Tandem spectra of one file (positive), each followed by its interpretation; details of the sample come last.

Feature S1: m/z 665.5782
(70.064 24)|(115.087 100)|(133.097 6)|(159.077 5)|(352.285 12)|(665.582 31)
[M+H]+ of C40H76N2O5; a weak lead is CCCCCCCCCC=CCCCCCCCCCC(=O)OC(CCCCCC)CCCCCCC(=O)NC(CCCN)C(=O)O or something close to it. Likely class: Carboxylic acids and derivatives. Confidence 0.53. RT 1337 s.
Peak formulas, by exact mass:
- 70.064: C4H8N+
- 115.087: C5H11N2O+
- 133.097: C5H13N2O2+
- 159.077: C6H11N2O3+
- 352.285: C21H38NO3+
- 665.582: precursor

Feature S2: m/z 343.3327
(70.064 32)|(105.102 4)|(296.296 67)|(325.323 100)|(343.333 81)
Tentative composition C20H43N2O2+. Confidence 0.59. RT 683 s.
Peak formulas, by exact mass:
- 70.064: C4H8N+
- 105.102: C4H13N2O+
- 296.296: C19H38NO+ loss of CH5NO
- 325.323: C20H41N2O+ loss of H2O
- 343.333: precursor

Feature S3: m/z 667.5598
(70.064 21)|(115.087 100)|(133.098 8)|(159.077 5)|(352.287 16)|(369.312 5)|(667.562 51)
Tentative composition C39H75N2O6+. Likely class: Carboxylic acids and derivatives. Confidence 0.67. RT 1205 s.
Peak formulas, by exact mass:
- 70.064: C4H8N+
- 115.087: C5H11N2O+
- 133.098: C5H13N2O2+
- 159.077: C6H11N2O3+
- 369.312: C21H41N2O3+
- 667.562: precursor

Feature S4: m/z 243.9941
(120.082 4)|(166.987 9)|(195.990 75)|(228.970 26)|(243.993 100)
Tentative composition C9H10NOS3+. RT 466 s.

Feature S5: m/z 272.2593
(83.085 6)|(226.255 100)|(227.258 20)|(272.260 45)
[M+H]+ of C16H33NO2; a weak lead is 2-aminohexadecanoic acid, CCCCCCCCCCCCCCC(N)C(=O)O or something close to it. Likely class: Carboxylic acids and derivatives. Confidence 0.53. RT 633 s.
Ranked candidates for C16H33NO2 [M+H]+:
- 0.53 2-aminohexadecanoic acid, CCCCCCCCCCCCCCC(N)C(=O)O
- 0.47 not listed
Peak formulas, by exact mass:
- 83.085: C6H11+
- 226.255: C15H32N+ loss of CH2O2
- 272.260: precursor

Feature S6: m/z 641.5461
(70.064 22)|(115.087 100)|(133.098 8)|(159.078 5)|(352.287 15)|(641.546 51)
Likely formula C37H72N2O6 ([M+H]+, ion C37H73N2O6+). Confidence 0.82. RT 1187 s.
Peak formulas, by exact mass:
- 70.064: C4H8N+
- 115.087: C5H11N2O+
- 133.098: C5H13N2O2+
- 159.078: C6H11N2O3+
- 352.287: C21H38NO3+
- 641.546: precursor

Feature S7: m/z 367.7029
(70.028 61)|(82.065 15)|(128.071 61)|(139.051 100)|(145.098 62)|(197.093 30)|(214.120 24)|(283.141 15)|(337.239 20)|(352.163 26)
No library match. No confident formula. Low-mass fragments fit 70.028 C3H4NO+. RT 581 s.

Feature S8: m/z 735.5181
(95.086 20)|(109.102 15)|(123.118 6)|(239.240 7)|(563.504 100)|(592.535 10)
Tentative composition C39H76O10P+. Confidence 0.69. RT 1069 s.
Peak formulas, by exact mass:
- 95.086: C7H11+
- 109.102: C8H13+
- 123.118: C9H15+
- 563.504: C36H67O4+

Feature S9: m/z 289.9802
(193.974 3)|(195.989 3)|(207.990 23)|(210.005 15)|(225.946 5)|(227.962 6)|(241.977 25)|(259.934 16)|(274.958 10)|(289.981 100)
Likely inorganic or metal-containing ion. Confidence 0.80. RT 601 s.

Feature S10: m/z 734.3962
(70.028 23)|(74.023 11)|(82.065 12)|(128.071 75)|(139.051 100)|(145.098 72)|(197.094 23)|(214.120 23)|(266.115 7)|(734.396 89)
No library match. No confident formula. Low-mass fragments fit 74.023 C2H4NO2+, 70.028 C3H4NO+. RT 581 s.

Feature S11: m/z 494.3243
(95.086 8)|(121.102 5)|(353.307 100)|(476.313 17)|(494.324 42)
Likely the lipid LPE 19:1 (C24H48NO7P, [M+H]+). Confidence 0.77. RT 761 s.
Peak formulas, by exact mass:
- 95.086: C7H11+
- 121.102: C9H13+
- 353.307: C22H41O3+
- 476.313: C24H47NO6P+ loss of H2O
- 494.324: precursor

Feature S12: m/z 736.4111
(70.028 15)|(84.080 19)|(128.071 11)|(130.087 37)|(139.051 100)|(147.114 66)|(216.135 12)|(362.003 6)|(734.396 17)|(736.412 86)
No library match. No confident formula. Low-mass fragments fit 84.080 C5H10N+, 70.028 C3H4NO+. Often a marker: 84.080 (lysine or pipecolate immonium); isomers are possible. RT 578 s.

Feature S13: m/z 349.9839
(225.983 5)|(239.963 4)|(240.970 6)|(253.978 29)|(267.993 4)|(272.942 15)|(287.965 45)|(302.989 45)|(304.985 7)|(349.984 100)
Likely inorganic or metal-containing ion. Confidence 0.80. RT 724 s.

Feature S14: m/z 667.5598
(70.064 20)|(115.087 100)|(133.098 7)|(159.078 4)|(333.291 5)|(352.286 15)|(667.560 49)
Tentative composition C39H75N2O6+. Likely class: Carboxylic acids and derivatives. Confidence 0.67. RT 1251 s.
Peak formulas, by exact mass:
- 70.064: C4H8N+
- 115.087: C5H11N2O+
- 133.098: C5H13N2O2+
- 159.078: C6H11N2O3+
- 333.291: C21H37N2O+
- 352.286: C21H38NO3+
- 667.560: precursor

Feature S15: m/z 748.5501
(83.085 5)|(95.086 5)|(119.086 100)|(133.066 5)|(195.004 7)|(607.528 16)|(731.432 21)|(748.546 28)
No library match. Candidate ion formulas, none certain: C40H79NO9P+ (84% of fragment height). Losses from the precursor: C2H8NO4P to 607.528. Low-mass fragments fit 83.085 C6H11+. RT 1166 s.

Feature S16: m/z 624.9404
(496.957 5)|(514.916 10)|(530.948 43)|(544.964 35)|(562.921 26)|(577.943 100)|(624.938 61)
Likely inorganic or metal-containing ion. Confidence 0.80. RT 903 s.

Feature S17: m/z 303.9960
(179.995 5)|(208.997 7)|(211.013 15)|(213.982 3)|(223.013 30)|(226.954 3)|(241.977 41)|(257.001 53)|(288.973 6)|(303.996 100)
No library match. Candidate ion formulas, none certain: C10H10NO6S2+ (100% of fragment height). RT 654 s.

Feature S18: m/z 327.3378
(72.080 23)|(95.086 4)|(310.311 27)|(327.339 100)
Likely palmitoylputrescine, CCCCCCCCCCCCCCCC(=O)NCCCCN or a close isomer (C20H42N2O, [M+H]+). Likely class: Fatty Acyls. Confidence 0.74. RT 704 s.
Ranked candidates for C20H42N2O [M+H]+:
- 0.74 palmitoylputrescine, CCCCCCCCCCCCCCCC(=O)NCCCCN
- 0.26 not listed
Peak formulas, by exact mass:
- 72.080: C4H10N+
- 95.086: C7H11+
- 310.311: C20H40NO+ loss of NH3
- 327.339: precursor

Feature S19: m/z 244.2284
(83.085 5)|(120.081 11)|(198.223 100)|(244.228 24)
Likely formula C14H29NO2 ([M+H]+, ion C14H30NO2+). Likely class: Carboxylic acids and derivatives. Confidence 0.86. RT 558 s.
Ranked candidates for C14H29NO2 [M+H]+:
- 0.45 2-Amino-tetradecanoic acid, CCCCCCCCCCCCC(N)C(=O)O
- 0.06 CC(C)CCCCCCCCCC(N)C(=O)O (in silico)
- 0.49 not listed
Peak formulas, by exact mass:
- 83.085: C6H11+
- 198.223: C13H28N+ loss of CH2O2
- 244.228: precursor

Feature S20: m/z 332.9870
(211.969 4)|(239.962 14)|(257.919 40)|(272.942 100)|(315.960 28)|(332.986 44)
Likely inorganic or metal-containing ion. Confidence 0.80. RT 526 s.

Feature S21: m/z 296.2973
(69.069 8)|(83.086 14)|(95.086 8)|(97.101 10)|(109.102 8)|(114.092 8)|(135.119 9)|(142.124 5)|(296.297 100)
Likely formula C19H37NO ([M+H]+, ion C19H38NO+). Confidence 0.74. RT 949 s.
Ranked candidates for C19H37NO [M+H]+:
- 0.17 1-aminononadec-10-en-2-one, CCCCCCCCC=CCCCCCCCC(=O)CN
- 0.83 not listed
Peak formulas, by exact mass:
- 69.069: C5H9+
- 83.086: C6H11+
- 95.086: C7H11+
- 97.101: C7H13+
- 109.102: C8H13+
- 114.092: C6H12NO+
- 142.124: C8H16NO+
- 296.297: precursor

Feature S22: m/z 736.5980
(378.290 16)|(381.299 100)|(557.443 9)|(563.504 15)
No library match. Candidate ion formulas, none certain: C44H83NO5P+ (100% of fragment height). RT 983 s.

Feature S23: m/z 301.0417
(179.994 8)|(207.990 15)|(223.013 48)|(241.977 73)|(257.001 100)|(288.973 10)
Probably not a sample metabolite as such: iron adduct ion, FeC8H21O6S+. Confidence 0.65. RT 654 s.

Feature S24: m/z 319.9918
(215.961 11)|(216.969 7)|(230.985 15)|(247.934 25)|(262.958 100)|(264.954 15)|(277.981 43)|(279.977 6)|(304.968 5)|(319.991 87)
Likely inorganic or metal-containing ion. Confidence 0.80. RT 515 s.

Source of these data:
Organism: Burkholderia cenocepacia
MS platform: impact II
Study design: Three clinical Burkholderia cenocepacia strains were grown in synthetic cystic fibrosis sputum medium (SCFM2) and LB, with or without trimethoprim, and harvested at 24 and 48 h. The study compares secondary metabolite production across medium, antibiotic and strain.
This injection: medium: LB; extract: ethyl acetate liquid-liquid; treatment: vehicle (DMSO); time: 48 h; strain: J2315
Study: Burkholderia trimethoprim SCFM2vsLB
